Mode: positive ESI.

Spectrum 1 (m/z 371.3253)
# intense [>30%]
268.263 [C17H34NO+]
# moderate [5-30%]
97.102 [C7H13+], 125.096 [C8H13O+], 269.267
# faint [<5%]
189.112
Call: Ion formula probably C21H43N2O3+. A better scan would help confirm this. (p = 0.72). Retention 304 s.

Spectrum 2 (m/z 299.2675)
# intense [>30%]
99.092 [C5H11N2+], 100.076 [C5H10NO+], 104.071 [C4H10NO2+], 240.232 [C15H30NO+ (loss of C2H5NO)], 268.263
# moderate [5-30%]
76.040 [C2H6NO2+], 81.070 [C6H9+], 83.086 [C6H11+], 85.102 [C6H13+], 95.086 [C7H11+], 97.102 [C7H13+], 109.101 [C8H13+], 117.102 [C5H13N2O+], 121.101 [C9H13+], 123.117 [C9H15+], 133.101 [C10H13+], 241.235, 254.248 [C16H32NO+ (loss of CH3NO)], 269.266, 271.274 [C16H35N2O+ (loss of CO)], 282.279, 299.268 [C17H35N2O2+ precursor]
Call: Ion formula probably C17H35N2O2+. A better scan would help confirm this. (p = 0.76). Retention 302 s.

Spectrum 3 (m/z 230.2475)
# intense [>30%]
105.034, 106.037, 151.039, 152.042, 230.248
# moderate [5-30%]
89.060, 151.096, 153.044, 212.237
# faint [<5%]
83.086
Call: Ion formula probably C14H32NO+. A better scan would help confirm this. Retention 302 s.

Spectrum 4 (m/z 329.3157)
# intense [>30%]
268.263 [C17H34NO+ (loss of C2H7NO)]
# moderate [5-30%]
269.266, 329.316 [C19H41N2O2+ precursor]
Call: Likely N,N-dimethyl-3-(tetradecanoylamino)propan-1-amine oxide, CCCCCCCCCCCCCC(=O)NCCC[N+](C)(C)[O-] or a close isomer (C19H40N2O2, [M+H]+). (p = 0.72). Retention 303 s.
Chance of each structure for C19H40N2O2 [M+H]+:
N,N-dimethyl-3-(tetradecanoylamino)propan-1-amine oxide, CCCCCCCCCCCCCC(=O)NCCC[N+](C)(C)[O-] (0.72)
other (0.28)

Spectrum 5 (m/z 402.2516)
# intense [>30%]
89.060 [C4H9O2+], 133.086 [C6H13O3+], 151.096 [C6H15O4+], 305.268 [C17H37O4+ (loss of H3NO3S)]
# moderate [5-30%]
85.102 [C6H13+], 107.071 [C4H11O3+], 152.100, 306.272
# faint [<5%]
90.063
Call: C17H40NO7S+; most likely C17H36O7S as [M+NH4]+. No structure assigned. (p = 0.71). Retention 303 s.
Chance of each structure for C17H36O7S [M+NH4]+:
2-[2-(2-undecoxyethoxy)ethoxy]ethyl hydrogen sulfate, CCCCCCCCCCCOCCOCCOCCOS(=O)(=O)O (0.38)
other (0.62)

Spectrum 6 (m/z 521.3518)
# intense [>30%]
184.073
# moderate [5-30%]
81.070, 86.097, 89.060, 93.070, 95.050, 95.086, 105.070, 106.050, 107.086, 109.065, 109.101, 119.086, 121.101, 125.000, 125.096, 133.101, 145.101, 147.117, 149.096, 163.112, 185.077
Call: Low-mass fragments fit 149.096 C10H13O+, 147.117 C11H15+, 145.101 C11H13+, 133.101 C10H13+, 125.096 C8H13O+, 121.101 C9H13+, 119.086 C9H11+, 109.101 C8H13+, 109.065 C7H9O+, 107.086 C8H11+, 106.050 C3H8NO3+, 105.070 C8H9+, 95.086 C7H11+, 95.050 C6H7O+, 93.070 C7H9+, 89.060 C4H9O2+, 86.097 C5H12N+, 81.070 C6H9+. No confident formula. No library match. Retention 303 s.

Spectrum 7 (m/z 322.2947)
# intense [>30%]
89.060, 151.096 [C6H15O4+]
# moderate [5-30%]
85.102 [C6H13+], 90.063, 107.071 [C4H11O3+], 133.086, 152.100, 305.269 [C17H37O4+ (loss of NH3)], 306.273
# faint [<5%]
81.070 [C6H9+], 95.086 [C7H11+]
Call: Tentatively 2-[2-(2-undecoxyethoxy)ethoxy]ethanol, CCCCCCCCCCCOCCOCCOCCO or a related isomer (C17H36O4, [M+NH4]+). (p = 0.68). Retention 304 s.
Chance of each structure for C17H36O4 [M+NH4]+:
2-[2-(2-undecoxyethoxy)ethoxy]ethanol, CCCCCCCCCCCOCCOCCOCCO (0.68)
2-[2-[2-(9-methyldecoxy)ethoxy]ethoxy]ethanol, CC(C)CCCCCCCCOCCOCCOCCO (0.07)
other (0.25)

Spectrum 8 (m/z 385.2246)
# intense [>30%]
89.060 [C4H9O2+], 151.096 [C6H15O4+]
# moderate [5-30%]
85.102 [C6H13+], 90.064, 95.086 [C7H11+], 97.102 [C7H13+], 107.071 [C4H11O3+], 115.087, 116.071, 133.086 [C6H13O3+], 152.100, 254.248, 282.279, 305.268 [C17H37O4+ (loss of SO3)]
# faint [<5%]
81.070 [C6H9+], 306.271
Call: Ion formula probably C17H37O7S+. This ion alone may not settle the call. (p = 0.76). Retention 304 s.

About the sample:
Listed for the study as a whole: Homo sapiens, environmental samples
MS platform: Orbitrap (Q-Exactive)
Study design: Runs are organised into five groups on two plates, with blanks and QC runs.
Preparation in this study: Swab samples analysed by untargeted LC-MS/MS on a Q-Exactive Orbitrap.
Material: swab
